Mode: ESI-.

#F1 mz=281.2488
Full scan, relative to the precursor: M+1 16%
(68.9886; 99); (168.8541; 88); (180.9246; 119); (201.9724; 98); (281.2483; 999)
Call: Composition C18H33O2-; not identified further. RT 215 s. Energy setting: 77.

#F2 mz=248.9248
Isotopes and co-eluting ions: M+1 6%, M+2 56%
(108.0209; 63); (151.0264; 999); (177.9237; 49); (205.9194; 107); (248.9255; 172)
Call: Losses from the precursor: HNCO to 205.9194. RT 221 s. Energy setting: 77.

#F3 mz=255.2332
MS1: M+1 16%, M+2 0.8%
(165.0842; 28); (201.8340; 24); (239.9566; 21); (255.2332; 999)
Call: Composition C16H31O2-; not identified further. RT 221 s. Energy setting: 77.

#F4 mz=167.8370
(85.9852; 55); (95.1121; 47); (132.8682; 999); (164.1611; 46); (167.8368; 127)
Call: Reads as inorganic or metal-containing ion. (p = 0.65). RT 219 s. Energy setting: 77.

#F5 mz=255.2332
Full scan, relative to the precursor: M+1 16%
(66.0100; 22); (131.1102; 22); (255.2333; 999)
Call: Composition C16H31O2-; not identified further. A better scan would help confirm this. RT 215 s. Energy setting: 77.

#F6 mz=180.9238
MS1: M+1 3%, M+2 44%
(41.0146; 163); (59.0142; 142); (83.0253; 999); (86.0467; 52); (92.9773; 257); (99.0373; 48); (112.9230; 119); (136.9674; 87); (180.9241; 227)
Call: No annotation. RT 216 s. Energy setting: 77.

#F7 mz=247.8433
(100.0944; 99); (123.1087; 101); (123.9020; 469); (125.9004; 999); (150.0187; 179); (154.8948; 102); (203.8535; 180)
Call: Reads as inorganic or metal-containing ion. (p = 0.80). RT 215 s. Energy setting: 77.

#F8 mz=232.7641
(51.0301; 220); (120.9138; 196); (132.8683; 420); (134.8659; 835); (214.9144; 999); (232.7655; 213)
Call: Reads as inorganic or metal-containing ion. (p = 0.65) The spectrum may be mixed. RT 218 s. Energy setting: 77.

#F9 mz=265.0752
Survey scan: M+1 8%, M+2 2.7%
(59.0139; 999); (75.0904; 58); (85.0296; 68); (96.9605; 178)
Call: Ion C10H17O6S-, likely [M-H]- of C10H18O6S; structure open. A better scan would help confirm this. (p = 0.71). RT 216 s. Energy setting: 77.
Annotated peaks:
- 96.9605 HO4S-
- 85.0296 C4H5O2-
- 59.0139 C2H3O2-

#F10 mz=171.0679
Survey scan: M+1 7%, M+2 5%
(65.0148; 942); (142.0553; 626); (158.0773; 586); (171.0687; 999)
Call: Tentative composition C9H7N4-. RT 219 s. Energy setting: 77.

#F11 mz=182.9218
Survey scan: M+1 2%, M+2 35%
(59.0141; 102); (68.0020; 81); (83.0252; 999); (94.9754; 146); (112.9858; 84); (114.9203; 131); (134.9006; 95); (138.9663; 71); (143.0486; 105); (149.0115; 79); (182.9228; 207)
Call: Unassigned. RT 214 s. Energy setting: 77.

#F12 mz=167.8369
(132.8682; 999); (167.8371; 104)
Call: Reads as inorganic or metal-containing ion. (p = 0.65). RT 215 s. Energy setting: 77.

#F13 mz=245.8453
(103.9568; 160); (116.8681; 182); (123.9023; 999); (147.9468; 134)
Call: Reads as inorganic or metal-containing ion. (p = 0.80). RT 217 s. Energy setting: 77.

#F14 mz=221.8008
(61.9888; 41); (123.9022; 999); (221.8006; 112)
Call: Reads as inorganic or metal-containing ion. (p = 0.65). RT 215 s. Energy setting: 77.

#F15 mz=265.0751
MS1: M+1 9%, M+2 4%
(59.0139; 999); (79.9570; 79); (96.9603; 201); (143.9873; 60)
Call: Composition C10H17O6S-; not identified further. A better scan would help confirm this. (p = 0.93). RT 220 s. Energy setting: 77.
Annotated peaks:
- 96.9603 HO4S-
- 59.0139 C2H3O2-

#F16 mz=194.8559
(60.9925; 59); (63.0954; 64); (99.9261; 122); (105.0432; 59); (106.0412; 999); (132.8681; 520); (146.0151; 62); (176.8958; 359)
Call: Reads as inorganic or metal-containing ion. A better scan would help confirm this. (p = 0.78) The spectrum may be mixed. RT 215 s. Energy setting: 77.

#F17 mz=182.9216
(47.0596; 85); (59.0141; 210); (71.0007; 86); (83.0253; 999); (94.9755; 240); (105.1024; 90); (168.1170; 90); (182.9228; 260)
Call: Unknown. The spectrum may be mixed. RT 218 s. Energy setting: 77.

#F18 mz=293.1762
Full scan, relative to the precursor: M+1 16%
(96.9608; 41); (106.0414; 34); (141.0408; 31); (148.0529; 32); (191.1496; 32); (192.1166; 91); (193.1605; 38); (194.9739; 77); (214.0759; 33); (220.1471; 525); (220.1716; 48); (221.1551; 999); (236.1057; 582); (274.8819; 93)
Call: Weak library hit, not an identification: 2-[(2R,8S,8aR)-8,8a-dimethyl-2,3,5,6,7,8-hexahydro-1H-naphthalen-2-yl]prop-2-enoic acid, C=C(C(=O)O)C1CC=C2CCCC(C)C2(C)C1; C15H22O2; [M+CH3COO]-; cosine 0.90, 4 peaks. Candidate ion formulas, none certain: C17H25O4-, score 0.91. RT 216 s. Energy setting: 77.

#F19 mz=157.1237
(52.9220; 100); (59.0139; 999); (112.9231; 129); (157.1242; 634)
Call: Ion C9H17O2-, likely [M-H]- of C9H18O2; structure open. (p = 0.86) The spectrum may be mixed. RT 219 s. Energy setting: 77.
Annotated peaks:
- 157.1242 C9H17O2- precursor
- 59.0139 C2H3O2- (loss of C7H14)
Chance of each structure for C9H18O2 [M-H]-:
- Heptyl acetate, CCCCCCCOC(C)=O (0.28)
- other (0.72)

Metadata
Instrument: Thermo Orbitrap Exploris 240
Sample: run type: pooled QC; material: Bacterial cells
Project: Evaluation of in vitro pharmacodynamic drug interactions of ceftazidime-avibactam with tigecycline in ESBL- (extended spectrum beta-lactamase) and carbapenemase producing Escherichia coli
